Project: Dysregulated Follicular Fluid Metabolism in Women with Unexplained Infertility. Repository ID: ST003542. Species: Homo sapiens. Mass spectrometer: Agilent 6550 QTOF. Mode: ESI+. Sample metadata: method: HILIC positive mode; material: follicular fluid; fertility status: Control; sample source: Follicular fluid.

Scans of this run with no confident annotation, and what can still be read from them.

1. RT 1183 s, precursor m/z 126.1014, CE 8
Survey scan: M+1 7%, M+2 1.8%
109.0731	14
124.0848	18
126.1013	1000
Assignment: The ion is C6H12N3+. A better scan would help confirm this.

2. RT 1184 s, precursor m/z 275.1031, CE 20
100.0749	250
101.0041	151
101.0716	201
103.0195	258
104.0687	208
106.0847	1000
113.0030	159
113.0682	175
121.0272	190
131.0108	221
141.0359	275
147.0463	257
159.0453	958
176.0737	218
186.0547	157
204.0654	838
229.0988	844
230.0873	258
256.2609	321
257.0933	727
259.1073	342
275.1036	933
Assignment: Losses from the precursor: H2O to 257.0933. By mass alone: 100.0749 C5H10NO+.

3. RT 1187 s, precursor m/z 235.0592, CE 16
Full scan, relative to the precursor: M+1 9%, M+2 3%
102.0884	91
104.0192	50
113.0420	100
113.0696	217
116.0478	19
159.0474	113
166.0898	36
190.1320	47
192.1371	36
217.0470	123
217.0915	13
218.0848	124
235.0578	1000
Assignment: By mass alone: 116.0478 C8H6N+, 113.0696 C5H9N2O+.

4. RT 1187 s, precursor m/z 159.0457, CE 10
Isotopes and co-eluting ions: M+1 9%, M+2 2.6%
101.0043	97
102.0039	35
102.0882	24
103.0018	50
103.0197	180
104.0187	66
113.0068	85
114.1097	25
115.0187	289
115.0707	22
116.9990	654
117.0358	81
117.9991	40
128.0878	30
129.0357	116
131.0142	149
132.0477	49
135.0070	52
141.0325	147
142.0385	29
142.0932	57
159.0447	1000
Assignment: Losses from the precursor: C2H4 to 131.0142, CH2O to 129.0357, C2H2O to 117.0358, C3H6 to 116.9990.

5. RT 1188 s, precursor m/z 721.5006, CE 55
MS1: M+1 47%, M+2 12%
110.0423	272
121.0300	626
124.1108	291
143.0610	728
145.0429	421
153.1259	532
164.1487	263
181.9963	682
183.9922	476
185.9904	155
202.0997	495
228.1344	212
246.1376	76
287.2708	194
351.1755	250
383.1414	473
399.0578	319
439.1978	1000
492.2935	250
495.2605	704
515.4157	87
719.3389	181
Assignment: By mass alone: 153.1259 C10H17O+, 124.1108 C8H14N+.

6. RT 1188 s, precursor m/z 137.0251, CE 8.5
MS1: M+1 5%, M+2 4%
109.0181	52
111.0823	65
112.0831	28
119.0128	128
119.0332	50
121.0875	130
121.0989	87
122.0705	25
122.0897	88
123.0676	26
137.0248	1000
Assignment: Tentative composition C4H9O3S+. A better scan would help confirm this.

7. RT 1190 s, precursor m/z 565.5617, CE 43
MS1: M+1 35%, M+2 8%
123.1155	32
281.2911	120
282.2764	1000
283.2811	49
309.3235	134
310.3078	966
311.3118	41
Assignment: Likely N-[2-(hexadecanoylamino)ethyl]octadecanamide, CCCCCCCCCCCCCCCCCC(=O)NCCNC(=O)CCCCCCCCCCCCCCC or a close isomer (C36H72N2O2, [M+H]+). (p = 0.72).
Chance of each structure for C36H72N2O2 [M+H]+: N-[2-(hexadecanoylamino)ethyl]octadecanamide, CCCCCCCCCCCCCCCCCC(=O)NCCNC(=O)CCCCCCCCCCCCCCC, p=72%; none of these, p=28%
Fragment ions: 282.2764 C18H36NO+; 309.3235 C20H41N2+; 310.3078 C20H40NO+

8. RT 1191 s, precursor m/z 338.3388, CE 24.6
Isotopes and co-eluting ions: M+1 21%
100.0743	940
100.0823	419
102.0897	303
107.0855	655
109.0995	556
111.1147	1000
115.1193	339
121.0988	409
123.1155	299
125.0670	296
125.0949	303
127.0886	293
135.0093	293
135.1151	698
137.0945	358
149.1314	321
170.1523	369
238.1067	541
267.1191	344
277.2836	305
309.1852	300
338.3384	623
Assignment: Tentative composition C22H44NO+.

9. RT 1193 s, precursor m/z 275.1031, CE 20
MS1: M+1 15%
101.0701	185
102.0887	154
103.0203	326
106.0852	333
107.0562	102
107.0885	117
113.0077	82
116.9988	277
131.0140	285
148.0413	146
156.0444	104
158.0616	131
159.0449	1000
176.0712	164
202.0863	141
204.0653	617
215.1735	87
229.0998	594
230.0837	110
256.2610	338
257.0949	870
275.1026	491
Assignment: By mass alone: 106.0852 C4H12NO2+, 101.0701 C4H9N2O+.

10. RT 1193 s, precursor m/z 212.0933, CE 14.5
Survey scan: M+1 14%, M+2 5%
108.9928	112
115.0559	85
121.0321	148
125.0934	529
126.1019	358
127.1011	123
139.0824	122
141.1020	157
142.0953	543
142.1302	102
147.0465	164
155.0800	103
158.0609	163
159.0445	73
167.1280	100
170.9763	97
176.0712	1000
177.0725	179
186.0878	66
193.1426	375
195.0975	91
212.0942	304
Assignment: Losses from the precursor: 2 H2O to 176.0712, 3 H2O to 158.0609.

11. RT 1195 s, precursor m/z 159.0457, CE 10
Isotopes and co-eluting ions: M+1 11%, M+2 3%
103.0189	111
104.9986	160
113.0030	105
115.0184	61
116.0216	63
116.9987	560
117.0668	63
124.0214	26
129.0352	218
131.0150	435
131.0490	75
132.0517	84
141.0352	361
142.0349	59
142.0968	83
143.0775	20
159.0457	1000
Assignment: Losses from the precursor: H2O to 141.0352, C2H4 to 131.0150, CH2O to 129.0352, C3H6 to 116.9987.

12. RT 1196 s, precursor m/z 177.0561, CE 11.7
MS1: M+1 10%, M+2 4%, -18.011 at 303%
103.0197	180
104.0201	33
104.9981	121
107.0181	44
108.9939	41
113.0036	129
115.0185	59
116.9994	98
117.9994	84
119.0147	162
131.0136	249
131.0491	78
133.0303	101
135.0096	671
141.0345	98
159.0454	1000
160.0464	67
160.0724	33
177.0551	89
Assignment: Probably not a sample metabolite as such: aluminium adduct ion, AlC5H12NO4+. (p = 0.73)

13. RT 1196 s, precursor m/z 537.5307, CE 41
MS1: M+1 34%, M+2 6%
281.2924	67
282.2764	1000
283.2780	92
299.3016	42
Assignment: Tentatively N-[2-(hexadecanoylamino)ethyl]hexadecanamide, CCCCCCCCCCCCCCCC(=O)NCCNC(=O)CCCCCCCCCCCCCCC or a related isomer (C34H68N2O2, [M+H]+). Likely class: Fatty Acyls. (p = 0.67).
Chance of each structure for C34H68N2O2 [M+H]+: N-[2-(hexadecanoylamino)ethyl]hexadecanamide, CCCCCCCCCCCCCCCC(=O)NCCNC(=O)CCCCCCCCCCCCCCC, p=67%; none of these, p=33%
Fragment ions: 281.2924 C18H37N2+; 282.2764 C18H36NO+

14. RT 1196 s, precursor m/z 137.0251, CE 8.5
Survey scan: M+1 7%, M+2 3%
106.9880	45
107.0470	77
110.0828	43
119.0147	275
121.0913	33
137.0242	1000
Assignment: Tentative composition C4H9O3S+. A better scan would help confirm this. (p = 0.69).
Fragment ions: 119.0147 C4H7O2S+ loss of H2O; 137.0242 precursor

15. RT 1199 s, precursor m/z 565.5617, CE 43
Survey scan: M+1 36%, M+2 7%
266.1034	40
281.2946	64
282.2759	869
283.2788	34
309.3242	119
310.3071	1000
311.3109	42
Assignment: Likely N-[2-(hexadecanoylamino)ethyl]octadecanamide, CCCCCCCCCCCCCCCCCC(=O)NCCNC(=O)CCCCCCCCCCCCCCC or a close isomer (C36H72N2O2, [M+H]+). (p = 0.72).
Chance of each structure for C36H72N2O2 [M+H]+: N-[2-(hexadecanoylamino)ethyl]octadecanamide, CCCCCCCCCCCCCCCCCC(=O)NCCNC(=O)CCCCCCCCCCCCCCC, p=72%; none of these, p=28%
Fragment ions: 282.2759 C18H36NO+; 310.3071 C20H40NO+
